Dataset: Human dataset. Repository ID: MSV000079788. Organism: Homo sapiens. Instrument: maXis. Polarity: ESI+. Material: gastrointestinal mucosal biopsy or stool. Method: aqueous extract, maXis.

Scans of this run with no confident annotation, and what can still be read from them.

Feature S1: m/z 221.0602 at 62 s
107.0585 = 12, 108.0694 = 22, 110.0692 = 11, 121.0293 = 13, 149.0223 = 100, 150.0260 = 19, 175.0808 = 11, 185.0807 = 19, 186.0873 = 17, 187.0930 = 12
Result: No annotation.

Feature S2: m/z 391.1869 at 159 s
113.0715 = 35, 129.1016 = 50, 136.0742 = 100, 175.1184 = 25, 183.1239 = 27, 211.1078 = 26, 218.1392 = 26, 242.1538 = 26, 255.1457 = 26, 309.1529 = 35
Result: Unassigned.

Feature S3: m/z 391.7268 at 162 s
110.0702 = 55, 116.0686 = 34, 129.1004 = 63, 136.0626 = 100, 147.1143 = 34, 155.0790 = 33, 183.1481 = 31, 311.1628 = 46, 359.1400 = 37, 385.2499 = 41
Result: Low-mass fragments fit 110.0702 C5H8N3+.

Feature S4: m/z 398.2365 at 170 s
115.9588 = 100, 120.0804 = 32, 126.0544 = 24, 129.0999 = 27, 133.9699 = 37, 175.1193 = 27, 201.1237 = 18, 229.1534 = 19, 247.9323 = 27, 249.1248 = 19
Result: Low-mass fragments fit 126.0544 C6H8NO2+.

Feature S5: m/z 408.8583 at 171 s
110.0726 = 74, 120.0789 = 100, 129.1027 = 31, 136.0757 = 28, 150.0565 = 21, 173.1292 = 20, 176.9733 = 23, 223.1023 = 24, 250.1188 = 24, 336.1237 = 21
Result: Low-mass fragments fit 136.0757 C8H10NO+.

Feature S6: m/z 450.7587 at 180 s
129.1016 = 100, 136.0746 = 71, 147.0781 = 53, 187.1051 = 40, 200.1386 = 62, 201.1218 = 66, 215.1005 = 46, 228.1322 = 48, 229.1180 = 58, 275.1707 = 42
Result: Unknown.

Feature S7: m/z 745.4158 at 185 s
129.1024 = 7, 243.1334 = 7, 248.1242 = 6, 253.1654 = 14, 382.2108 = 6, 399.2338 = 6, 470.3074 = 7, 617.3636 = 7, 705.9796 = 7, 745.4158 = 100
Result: Unknown.

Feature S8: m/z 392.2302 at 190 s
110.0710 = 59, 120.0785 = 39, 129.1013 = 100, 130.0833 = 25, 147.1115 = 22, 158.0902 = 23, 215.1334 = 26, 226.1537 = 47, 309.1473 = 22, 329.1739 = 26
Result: Low-mass fragments fit 147.1115 C6H15N2O2+.

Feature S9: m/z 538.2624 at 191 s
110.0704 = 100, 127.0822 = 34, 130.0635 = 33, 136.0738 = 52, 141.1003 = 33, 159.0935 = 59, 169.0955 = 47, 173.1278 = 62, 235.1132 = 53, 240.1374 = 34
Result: Low-mass fragments fit 173.1278 C8H17N2O2+, 110.0704 C5H8N3+.

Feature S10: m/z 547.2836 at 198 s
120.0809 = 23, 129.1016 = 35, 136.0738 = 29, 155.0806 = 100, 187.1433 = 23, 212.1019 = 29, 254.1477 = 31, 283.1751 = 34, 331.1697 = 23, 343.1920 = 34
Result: No annotation.

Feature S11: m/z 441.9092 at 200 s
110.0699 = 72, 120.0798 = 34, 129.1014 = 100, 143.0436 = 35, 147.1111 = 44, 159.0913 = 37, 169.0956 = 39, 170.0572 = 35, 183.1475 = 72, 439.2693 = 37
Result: Low-mass fragments fit 159.0913 C10H11N2+.

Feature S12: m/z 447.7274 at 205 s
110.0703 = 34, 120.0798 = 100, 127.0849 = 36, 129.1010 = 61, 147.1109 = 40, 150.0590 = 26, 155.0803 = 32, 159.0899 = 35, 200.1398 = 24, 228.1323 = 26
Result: Low-mass fragments fit 110.0703 C5H8N3+.

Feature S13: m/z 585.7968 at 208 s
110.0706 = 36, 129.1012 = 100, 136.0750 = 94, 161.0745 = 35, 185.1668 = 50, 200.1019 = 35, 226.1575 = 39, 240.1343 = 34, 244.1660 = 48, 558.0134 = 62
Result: Low-mass fragments fit 136.0750 C8H10NO+, 110.0706 C5H8N3+.

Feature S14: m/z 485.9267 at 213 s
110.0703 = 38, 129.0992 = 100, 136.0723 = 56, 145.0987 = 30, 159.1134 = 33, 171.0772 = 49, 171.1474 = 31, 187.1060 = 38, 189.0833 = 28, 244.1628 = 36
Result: Low-mass fragments fit 110.0703 C5H8N3+.

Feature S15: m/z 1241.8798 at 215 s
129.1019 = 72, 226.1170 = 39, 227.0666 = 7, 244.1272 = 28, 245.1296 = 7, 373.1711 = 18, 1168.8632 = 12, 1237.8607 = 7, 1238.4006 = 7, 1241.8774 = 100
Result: Unassigned.

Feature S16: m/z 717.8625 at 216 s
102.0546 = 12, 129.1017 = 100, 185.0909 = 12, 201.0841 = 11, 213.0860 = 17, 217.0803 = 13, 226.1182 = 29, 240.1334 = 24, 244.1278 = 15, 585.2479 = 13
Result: Low-mass fragments fit 102.0546 C4H8NO2+.

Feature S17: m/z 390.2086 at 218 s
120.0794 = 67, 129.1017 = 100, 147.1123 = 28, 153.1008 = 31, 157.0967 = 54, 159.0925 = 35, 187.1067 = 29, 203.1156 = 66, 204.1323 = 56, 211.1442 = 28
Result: Low-mass fragments fit 157.0967 C7H13N2O2+, 147.1123 C6H15N2O2+.

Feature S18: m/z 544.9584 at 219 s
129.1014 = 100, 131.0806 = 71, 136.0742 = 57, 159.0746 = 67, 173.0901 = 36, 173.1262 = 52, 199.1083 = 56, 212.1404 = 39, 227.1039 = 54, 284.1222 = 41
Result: Low-mass fragments fit 131.0806 C5H11N2O2+.

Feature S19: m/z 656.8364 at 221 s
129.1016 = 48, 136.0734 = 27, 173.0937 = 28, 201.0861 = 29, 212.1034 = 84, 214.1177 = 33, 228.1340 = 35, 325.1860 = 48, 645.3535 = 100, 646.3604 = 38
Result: Not annotated.

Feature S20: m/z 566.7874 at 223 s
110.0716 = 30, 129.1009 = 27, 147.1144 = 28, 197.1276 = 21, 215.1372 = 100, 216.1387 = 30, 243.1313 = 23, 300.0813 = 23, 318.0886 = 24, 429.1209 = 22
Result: No confident match or formula.

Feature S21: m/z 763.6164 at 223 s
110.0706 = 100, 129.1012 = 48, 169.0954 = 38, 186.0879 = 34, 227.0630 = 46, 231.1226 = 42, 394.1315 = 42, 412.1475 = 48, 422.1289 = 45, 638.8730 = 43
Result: Low-mass fragments fit 110.0706 C5H8N3+.

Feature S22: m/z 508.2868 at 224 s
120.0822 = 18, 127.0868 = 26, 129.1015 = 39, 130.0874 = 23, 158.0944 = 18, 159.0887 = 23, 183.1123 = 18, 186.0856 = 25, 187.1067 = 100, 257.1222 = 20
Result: Low-mass fragments fit 127.0868 C6H11N2O+.

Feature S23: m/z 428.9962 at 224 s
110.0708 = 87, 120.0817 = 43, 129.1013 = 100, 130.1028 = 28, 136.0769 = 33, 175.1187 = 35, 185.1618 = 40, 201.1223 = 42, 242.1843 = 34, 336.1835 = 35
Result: Low-mass fragments fit 110.0708 C5H8N3+.

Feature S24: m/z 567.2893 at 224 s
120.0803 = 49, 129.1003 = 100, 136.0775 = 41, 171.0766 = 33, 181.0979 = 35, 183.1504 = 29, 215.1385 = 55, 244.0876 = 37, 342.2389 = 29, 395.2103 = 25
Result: No annotation.

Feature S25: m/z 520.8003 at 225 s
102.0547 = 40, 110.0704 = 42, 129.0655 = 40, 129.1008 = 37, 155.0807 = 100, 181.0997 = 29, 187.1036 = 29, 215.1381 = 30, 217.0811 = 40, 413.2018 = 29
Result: Low-mass fragments fit 129.0655 C5H9N2O2+, 110.0704 C5H8N3+, 102.0547 C4H8NO2+.

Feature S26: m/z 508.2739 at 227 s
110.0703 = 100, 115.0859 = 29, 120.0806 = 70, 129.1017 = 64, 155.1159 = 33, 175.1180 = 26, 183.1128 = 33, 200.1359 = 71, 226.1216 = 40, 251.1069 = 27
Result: Low-mass fragments fit 115.0859 C5H11N2O+, 110.0703 C5H8N3+.

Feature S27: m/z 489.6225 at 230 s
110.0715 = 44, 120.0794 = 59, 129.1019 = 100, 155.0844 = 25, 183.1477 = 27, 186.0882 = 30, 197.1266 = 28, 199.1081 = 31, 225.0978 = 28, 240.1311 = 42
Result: Low-mass fragments fit 155.0844 C12H11+.

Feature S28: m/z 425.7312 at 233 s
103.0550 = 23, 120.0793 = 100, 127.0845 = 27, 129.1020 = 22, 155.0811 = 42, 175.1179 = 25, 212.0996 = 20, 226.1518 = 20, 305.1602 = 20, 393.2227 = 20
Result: Low-mass fragments fit 155.0811 C7H11N2O2+.

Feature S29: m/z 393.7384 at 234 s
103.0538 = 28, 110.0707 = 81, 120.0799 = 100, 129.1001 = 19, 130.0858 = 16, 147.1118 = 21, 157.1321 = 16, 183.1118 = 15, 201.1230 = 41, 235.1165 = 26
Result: Low-mass fragments fit 147.1118 C6H15N2O2+, 130.0858 C6H12NO2+, 110.0707 C5H8N3+, 103.0538 C8H7+.

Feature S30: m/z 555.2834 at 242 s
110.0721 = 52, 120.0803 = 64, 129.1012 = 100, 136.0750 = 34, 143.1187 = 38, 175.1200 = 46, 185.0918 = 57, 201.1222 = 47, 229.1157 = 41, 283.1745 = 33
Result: Not annotated.

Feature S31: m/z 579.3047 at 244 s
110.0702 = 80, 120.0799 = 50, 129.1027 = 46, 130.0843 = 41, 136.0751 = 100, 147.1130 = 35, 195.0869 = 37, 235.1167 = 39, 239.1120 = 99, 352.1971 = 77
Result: Low-mass fragments fit 136.0751 C8H10NO+, 110.0702 C5H8N3+.

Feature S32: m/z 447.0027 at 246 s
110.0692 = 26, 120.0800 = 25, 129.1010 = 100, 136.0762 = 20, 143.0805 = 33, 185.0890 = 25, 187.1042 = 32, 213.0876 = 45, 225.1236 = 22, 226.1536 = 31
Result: Low-mass fragments fit 143.0805 C6H11N2O2+.

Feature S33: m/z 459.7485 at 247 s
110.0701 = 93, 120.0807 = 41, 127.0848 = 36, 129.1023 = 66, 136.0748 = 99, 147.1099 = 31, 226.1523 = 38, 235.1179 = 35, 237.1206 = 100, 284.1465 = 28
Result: Low-mass fragments fit 110.0701 C5H8N3+.

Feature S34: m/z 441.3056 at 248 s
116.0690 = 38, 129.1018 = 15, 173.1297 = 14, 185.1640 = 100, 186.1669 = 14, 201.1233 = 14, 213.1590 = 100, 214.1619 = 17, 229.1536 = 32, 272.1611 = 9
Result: Best ion formula, uncertain: C22H41N4O5+. (p = 0.57).
Peak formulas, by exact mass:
185.1640 = C10H21N2O+
201.1233 = C9H17N2O3+
213.1590 = C11H21N2O2+
229.1536 = C11H21N2O3+
